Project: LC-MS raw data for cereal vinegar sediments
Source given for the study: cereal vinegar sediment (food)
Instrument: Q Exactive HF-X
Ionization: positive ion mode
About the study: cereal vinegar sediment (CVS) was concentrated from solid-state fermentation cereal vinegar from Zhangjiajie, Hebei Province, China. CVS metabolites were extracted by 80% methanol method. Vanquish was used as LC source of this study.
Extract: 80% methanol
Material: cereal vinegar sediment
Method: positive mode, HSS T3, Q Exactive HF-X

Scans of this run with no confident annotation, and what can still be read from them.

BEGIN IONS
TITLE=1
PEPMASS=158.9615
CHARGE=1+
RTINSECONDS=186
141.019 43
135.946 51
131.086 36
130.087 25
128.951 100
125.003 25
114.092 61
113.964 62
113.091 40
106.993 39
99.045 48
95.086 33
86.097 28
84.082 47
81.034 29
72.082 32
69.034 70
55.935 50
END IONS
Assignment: Mass differences fit CH2O to 128.951.

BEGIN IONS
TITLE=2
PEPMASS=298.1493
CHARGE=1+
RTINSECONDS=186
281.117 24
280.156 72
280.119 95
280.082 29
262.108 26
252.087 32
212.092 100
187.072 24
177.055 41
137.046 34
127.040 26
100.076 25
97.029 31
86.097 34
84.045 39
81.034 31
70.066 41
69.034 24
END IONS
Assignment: Composition C11H24NO8+; not identified further. Another ion of the same compound would help confirm this.

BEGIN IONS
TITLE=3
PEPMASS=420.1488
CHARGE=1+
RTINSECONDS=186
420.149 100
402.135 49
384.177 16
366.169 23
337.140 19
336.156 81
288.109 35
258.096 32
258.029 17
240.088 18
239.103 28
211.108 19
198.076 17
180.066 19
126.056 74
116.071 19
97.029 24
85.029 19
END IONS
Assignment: Mass differences fit C5H8O4 to 288.109, C6H12O6 to 240.088. Small ions: 126.056 C6H8NO2+, 116.071 C5H10NO2+, 97.029 C5H5O2+, 85.029 C4H5O2+.

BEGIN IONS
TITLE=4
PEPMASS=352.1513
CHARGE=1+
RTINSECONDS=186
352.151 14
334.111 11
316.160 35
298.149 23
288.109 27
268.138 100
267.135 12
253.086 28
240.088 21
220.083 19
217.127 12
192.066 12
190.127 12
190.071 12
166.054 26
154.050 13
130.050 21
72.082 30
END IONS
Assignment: Small ions: 154.050 C7H8NO3+, 130.050 C5H8NO3+, 72.082 C4H10N+.

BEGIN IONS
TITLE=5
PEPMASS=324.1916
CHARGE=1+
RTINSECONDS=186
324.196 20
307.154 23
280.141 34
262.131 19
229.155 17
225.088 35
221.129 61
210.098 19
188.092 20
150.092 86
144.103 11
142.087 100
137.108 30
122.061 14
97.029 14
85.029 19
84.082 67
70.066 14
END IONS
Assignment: Formula candidates: C16H26N3O4+ (79% of fragment height). If right, neutral C16H25N3O4, [M+H]+. If C16H26N3O4+: fragment formulas: 229.155 C11H21N2O3+, 225.088 C10H13N2O4+, 221.129 C12H17N2O2+, 188.092 C8H14NO4+, 150.092 C9H12NO+, 144.103 C7H14NO2+, 142.087 C7H12NO2+, 137.108 C8H13N2+, 122.061 C7H8NO+, 97.029 C5H5O2+, 85.029 C4H5O2+, 84.082 C5H10N+, 70.066 C4H8N+.

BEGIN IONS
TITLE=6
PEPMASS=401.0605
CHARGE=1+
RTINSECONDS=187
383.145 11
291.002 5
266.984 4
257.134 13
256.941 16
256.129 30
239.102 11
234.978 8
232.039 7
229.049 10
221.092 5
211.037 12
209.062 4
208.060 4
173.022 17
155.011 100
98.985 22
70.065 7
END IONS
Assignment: Tentatively bis(glycerophospho)glycerol, O=P(O)(OCC(O)CO)OCC(O)COP(=O)(O)OCC(O)CO or a related isomer (C9H22O13P2, [M+H]+).
Assigned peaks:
98.985: H4O4P+
155.011: C3H8O5P+
173.022: C3H10O6P+
211.037: C6H12O6P+
229.049: C6H14O7P+
234.978: C3H9O8P2+

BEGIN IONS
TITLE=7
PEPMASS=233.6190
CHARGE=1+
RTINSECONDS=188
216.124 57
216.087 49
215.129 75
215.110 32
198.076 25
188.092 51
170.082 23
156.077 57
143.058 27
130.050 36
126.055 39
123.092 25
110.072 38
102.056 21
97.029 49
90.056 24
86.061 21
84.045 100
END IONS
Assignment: Unknown.

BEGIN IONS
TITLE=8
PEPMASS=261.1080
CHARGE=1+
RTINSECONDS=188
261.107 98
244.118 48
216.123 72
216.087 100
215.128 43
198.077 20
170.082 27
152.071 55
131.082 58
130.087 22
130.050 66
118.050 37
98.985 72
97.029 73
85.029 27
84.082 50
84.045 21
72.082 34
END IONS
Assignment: Mass differences fit CH3NO to 216.087. Small ions: 170.082 C8H12NO3+, 152.071 C8H10NO2+, 131.082 C5H11N2O2+, 130.087 C6H12NO2+, 130.050 C5H8NO3+, 118.050 C4H8NO3+, 97.029 C5H5O2+, 85.029 C4H5O2+, 84.082 C5H10N+, 84.045 C4H6NO+, 72.082 C4H10N+. Possible markers: 84.082 (lysine or pipecolate immonium), 84.045 (glutamate or glutamine fragment).

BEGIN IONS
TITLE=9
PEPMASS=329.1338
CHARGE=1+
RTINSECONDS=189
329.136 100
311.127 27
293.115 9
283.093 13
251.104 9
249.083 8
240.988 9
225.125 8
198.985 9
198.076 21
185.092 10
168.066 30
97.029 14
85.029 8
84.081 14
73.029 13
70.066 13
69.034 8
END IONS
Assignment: Ion formula probably C14H21N2O7+.
Assigned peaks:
69.034: C4H5O+
70.066: C4H8N+
73.029: C3H5O2+
84.081: C5H10N+
85.029: C4H5O2+
97.029: C5H5O2+
168.066: C8H10NO3+
185.092: C8H13N2O3+
225.125: C11H17N2O3+
251.104: C12H15N2O4+ loss of C2H6O3
283.093: C12H15N2O6+ loss of C2H6O
293.115: C14H17N2O5+ loss of 2 H2O
329.136: C14H21N2O7+ (precursor)

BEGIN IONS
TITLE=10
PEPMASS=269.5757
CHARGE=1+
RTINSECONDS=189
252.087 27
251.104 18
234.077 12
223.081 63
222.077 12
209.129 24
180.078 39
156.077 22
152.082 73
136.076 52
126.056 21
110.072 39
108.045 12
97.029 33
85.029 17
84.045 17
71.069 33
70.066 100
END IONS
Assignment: Not annotated.

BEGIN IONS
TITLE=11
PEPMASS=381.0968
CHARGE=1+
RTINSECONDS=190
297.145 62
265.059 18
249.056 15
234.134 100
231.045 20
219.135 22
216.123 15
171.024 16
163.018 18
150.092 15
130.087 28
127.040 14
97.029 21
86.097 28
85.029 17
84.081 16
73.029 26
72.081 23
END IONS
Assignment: Mass differences fit C5H8O4 to 249.056. Small ions: 150.092 C9H12NO+, 130.087 C6H12NO2+, 127.040 C6H7O3+, 97.029 C5H5O2+, 86.097 C5H12N+, 85.029 C4H5O2+, 84.081 C5H10N+, 73.029 C3H5O2+, 72.081 C4H10N+. Possible markers: 86.097 (leucine or isoleucine immonium), 84.081 (lysine or pipecolate immonium).

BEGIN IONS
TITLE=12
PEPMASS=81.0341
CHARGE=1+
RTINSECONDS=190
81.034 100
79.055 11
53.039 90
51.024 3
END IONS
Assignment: Mass differences fit CO to 53.039.

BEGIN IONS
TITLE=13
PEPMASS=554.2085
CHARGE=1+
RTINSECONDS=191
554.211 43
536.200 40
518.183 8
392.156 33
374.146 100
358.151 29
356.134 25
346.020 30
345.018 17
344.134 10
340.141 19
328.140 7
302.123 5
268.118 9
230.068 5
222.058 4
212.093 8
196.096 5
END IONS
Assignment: Mass differences fit H2O to 536.200.

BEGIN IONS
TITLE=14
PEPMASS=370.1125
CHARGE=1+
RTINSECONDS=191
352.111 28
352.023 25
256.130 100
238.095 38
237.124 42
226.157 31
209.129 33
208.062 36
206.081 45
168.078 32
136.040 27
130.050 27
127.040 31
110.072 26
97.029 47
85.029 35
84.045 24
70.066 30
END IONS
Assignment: Mass differences fit C6H10O5 to 208.062. Small ions: 130.050 C5H8NO3+, 127.040 C6H7O3+, 110.072 C5H8N3+, 97.029 C5H5O2+, 85.029 C4H5O2+, 84.045 C4H6NO+, 70.066 C4H8N+. Possible markers: 110.072 (histidine immonium), 84.045 (glutamate or glutamine fragment), 70.066 (proline immonium).

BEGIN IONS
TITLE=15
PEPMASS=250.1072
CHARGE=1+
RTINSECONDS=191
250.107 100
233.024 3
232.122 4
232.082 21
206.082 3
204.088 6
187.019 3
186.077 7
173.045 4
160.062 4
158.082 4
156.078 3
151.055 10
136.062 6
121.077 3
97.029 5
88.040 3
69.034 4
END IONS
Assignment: Small ions: 160.062 C7H6N5+, 158.082 C7H12NO3+, 136.062 C5H6N5+, 121.077 C7H9N2+, 97.029 C5H5O2+, 88.040 C3H6NO2+, 69.034 C4H5O+. Possible markers: 136.062 (protonated adenine).
